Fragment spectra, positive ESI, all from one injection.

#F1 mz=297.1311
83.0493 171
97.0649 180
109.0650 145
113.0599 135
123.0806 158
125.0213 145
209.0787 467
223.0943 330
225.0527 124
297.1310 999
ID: Ion formula probably C13H22NaO6+. Estimated probability 0.61. Elutes at 152 s.
Annotated peaks: 297.1310 precursor; 223.0943 C10H16NaO4+ (loss of C3H6O2); 209.0787 C9H14NaO4+ (loss of C4H8O2); 125.0213 C4H6NaO3+; 113.0599 C6H9O2+; 109.0650 C7H9O+; 97.0649 C6H9O+; 83.0493 C5H7O+

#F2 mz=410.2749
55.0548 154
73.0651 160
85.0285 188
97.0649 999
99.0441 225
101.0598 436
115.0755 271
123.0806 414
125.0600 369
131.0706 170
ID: Likely formula C19H36O8 ([M+NH4]+, ion C19H40NO8+). Estimated probability 0.81. Elutes at 153 s.
Annotated peaks: 131.0706 C6H11O3+; 125.0600 C7H9O2+; 115.0755 C6H11O2+; 101.0598 C5H9O2+; 99.0441 C5H7O2+; 97.0649 C6H9O+; 85.0285 C4H5O2+; 73.0651 C4H9O+; 55.0548 C4H7+

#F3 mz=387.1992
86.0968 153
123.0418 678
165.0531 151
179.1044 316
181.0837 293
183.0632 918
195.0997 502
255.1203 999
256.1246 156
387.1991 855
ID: Small ions: 86.0968 C5H12N+. Possible markers: 86.0968 (leucine or isoleucine immonium). Elutes at 154 s.

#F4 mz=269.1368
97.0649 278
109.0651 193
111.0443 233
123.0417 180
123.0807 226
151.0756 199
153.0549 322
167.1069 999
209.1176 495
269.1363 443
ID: Small ions: 153.0549 C8H9O3+, 111.0443 C6H7O2+, 109.0651 C7H9O+, 97.0649 C6H9O+. Tentative formulas, best first: C12H22NaO5+, score 0.20. Elutes at 155 s.

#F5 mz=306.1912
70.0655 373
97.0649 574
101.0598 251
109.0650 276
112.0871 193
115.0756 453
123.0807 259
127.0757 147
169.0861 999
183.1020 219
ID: Ion formula probably C14H28NO6+. This scan alone may not settle the call. Estimated probability 0.80. Elutes at 156 s.
Annotated peaks: 127.0757 C7H11O2+; 115.0756 C6H11O2+; 109.0650 C7H9O+; 101.0598 C5H9O2+; 97.0649 C6H9O+; 70.0655 C4H8N+

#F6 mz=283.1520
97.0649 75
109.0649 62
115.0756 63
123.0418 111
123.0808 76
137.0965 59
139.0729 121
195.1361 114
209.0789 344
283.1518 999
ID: Likely formula C13H24O5 ([M+Na]+, ion C13H24NaO5+). Estimated probability 0.82. Elutes at 156 s.
Annotated peaks: 283.1518 precursor; 209.0789 C9H14NaO4+ (loss of C4H10O); 195.1361 C10H20NaO2+ (loss of C3H4O3); 139.0729 C6H12NaO2+; 123.0418 C5H8NaO2+; 115.0756 C6H11O2+; 109.0649 C7H9O+; 97.0649 C6H9O+

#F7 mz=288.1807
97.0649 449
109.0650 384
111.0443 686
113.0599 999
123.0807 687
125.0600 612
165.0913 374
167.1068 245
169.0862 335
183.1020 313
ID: Likely formula C14H22O5 ([M+NH4]+, ion C14H26NO5+). Estimated probability 0.77. Elutes at 159 s.
Annotated peaks: 183.1020 C10H15O3+; 169.0862 C9H13O3+; 167.1068 C10H15O2+; 125.0600 C7H9O2+; 113.0599 C6H9O2+; 111.0443 C6H7O2+; 109.0650 C7H9O+; 97.0649 C6H9O+

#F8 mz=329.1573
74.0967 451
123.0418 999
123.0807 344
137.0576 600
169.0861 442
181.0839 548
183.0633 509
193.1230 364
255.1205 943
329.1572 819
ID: Small ions: 74.0967 C4H12N+. Elutes at 160 s.

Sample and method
Organism: Mus musculus
Acquired on: Q Exactive
Study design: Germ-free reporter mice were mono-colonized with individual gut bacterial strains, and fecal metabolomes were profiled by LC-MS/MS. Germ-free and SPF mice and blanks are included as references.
Material: feces
Treatment: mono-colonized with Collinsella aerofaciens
Dataset: Mono-Colonized GF Reporter Mice
Keywords: Germ-free, Mouse
Accession: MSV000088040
